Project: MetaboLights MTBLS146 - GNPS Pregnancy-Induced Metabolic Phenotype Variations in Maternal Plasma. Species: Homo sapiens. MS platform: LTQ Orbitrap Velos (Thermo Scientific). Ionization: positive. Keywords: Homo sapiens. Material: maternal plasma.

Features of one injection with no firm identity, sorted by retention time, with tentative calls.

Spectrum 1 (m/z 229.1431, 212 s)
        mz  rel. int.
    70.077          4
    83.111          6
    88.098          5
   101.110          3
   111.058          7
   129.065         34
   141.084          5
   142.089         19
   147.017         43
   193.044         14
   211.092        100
Ion formula probably C12H21O4+. This scan alone may not settle the call. Some main peaks are unassigned, so the spectrum may be mixed.

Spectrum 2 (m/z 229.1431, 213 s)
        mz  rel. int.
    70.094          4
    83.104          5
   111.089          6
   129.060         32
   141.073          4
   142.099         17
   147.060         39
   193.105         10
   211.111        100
Ion formula C12H21O4+; adduct and structure open. This scan alone may not settle the call. Some main peaks are unassigned, so the spectrum may be mixed.

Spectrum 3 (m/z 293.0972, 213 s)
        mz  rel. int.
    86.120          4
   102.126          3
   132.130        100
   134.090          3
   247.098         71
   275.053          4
Ion formula probably C10H17N2O8+. This ion alone may not settle the call. Some main peaks are unassigned, so the spectrum may be mixed.

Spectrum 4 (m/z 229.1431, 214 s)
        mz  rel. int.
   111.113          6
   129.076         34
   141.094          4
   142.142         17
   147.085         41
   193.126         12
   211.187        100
Ion formula probably C12H21O4+. This scan alone may not settle the call. Some main peaks are unassigned, so the spectrum may be mixed.

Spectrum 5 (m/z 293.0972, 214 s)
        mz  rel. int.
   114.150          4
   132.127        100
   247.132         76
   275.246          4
Ion formula probably C10H17N2O8+. This ion alone may not settle the call.

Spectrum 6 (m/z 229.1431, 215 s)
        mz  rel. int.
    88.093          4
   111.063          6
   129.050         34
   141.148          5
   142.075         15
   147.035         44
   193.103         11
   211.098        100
Ion formula probably C12H21O4+. This scan alone may not settle the call. Some main peaks are unassigned, so the spectrum may be mixed.

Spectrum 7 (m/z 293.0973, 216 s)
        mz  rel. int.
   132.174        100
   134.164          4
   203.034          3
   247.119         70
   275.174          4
Likely metal adduct ion. This scan alone may not settle the call. (p = 0.78)

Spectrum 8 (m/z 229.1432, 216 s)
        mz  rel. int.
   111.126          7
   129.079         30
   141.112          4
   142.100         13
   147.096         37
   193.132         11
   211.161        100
Ion formula C12H21O4+; adduct and structure open. This scan alone may not settle the call. Some main peaks are unassigned, so the spectrum may be mixed.

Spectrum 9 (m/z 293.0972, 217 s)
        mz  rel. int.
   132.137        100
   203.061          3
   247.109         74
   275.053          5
Likely metal adduct ion. This scan alone may not settle the call. (p = 0.80)

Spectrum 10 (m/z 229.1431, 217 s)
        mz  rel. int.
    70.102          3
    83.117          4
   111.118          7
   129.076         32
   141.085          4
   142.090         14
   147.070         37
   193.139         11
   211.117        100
Ion formula C12H21O4+; adduct and structure open. This scan alone may not settle the call. Some main peaks are unassigned, so the spectrum may be mixed.

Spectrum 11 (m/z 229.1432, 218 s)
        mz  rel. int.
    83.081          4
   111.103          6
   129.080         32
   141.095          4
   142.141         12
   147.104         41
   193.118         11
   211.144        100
Ion formula probably C12H21O4+. This scan alone may not settle the call. Some main peaks are unassigned, so the spectrum may be mixed.

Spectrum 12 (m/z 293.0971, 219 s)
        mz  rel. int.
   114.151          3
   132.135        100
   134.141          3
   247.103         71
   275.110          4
Ion formula probably C10H17N2O8+. This ion alone may not settle the call. Some main peaks are unassigned, so the spectrum may be mixed.

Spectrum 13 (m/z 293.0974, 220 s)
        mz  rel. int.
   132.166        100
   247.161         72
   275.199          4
Likely metal adduct ion. This scan alone may not settle the call. (p = 0.79)

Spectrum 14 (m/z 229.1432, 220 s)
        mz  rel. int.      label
    88.110          4
   129.082         32
   141.126          5 C9H17O+ (C3H4O3 lost)
   142.120         14
   147.080         36 C10H11O+ (C2H10O3 lost)
   193.109         11
   211.132        100 C12H19O3+ (H2O lost)
Ion formula probably C12H21O4+. This scan alone may not settle the call. (p = 0.73)

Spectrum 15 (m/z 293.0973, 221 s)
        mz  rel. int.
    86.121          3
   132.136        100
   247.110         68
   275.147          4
Likely metal adduct ion. This scan alone may not settle the call. (p = 0.81)

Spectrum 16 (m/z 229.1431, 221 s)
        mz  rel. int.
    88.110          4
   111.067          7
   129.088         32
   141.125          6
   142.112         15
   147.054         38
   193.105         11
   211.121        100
Ion formula probably C12H21O4+. This scan alone may not settle the call. Some main peaks are unassigned, so the spectrum may be mixed.

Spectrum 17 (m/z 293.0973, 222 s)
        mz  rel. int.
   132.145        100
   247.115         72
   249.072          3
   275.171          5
Likely metal adduct ion. This scan alone may not settle the call. (p = 0.80)

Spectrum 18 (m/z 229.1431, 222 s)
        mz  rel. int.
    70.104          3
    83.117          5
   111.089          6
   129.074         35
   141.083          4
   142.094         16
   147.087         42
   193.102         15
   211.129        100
Ion formula probably C12H21O4+. This scan alone may not settle the call. Some main peaks are unassigned, so the spectrum may be mixed.

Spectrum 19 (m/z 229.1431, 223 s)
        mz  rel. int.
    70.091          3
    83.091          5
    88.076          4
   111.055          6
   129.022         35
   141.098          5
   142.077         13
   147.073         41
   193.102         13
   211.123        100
Ion formula probably C12H21O4+. This scan alone may not settle the call. Some main peaks are unassigned, so the spectrum may be mixed.

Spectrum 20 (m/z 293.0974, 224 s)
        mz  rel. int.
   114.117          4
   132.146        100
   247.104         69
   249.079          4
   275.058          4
Likely metal adduct ion. This scan alone may not settle the call. (p = 0.81)

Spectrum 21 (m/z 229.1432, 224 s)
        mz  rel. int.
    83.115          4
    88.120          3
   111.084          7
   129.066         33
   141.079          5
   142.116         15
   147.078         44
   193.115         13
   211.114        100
Ion formula probably C12H21O4+. This scan alone may not settle the call. Some main peaks are unassigned, so the spectrum may be mixed.

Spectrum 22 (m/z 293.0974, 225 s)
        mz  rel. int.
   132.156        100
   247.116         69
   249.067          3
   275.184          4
Likely metal adduct ion. This scan alone may not settle the call. (p = 0.81)

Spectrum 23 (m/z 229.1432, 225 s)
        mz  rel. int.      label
   111.111          6
   129.079         31
   141.122          4
   142.119         12
   147.087         38
   193.122         12 C12H17O2+ (2 H2O lost)
   211.131        100 C12H19O3+ (H2O lost)
Ion formula probably C12H21O4+. This scan alone may not settle the call. (p = 0.89)

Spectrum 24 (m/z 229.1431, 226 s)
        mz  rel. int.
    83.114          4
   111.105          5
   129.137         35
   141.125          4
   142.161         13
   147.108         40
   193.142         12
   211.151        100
Ion formula probably C12H21O4+. This scan alone may not settle the call. Some main peaks are unassigned, so the spectrum may be mixed.

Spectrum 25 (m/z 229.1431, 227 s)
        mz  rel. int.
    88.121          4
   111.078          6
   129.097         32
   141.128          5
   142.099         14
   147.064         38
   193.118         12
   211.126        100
Ion formula probably C12H21O4+. This scan alone may not settle the call. Some main peaks are unassigned, so the spectrum may be mixed.
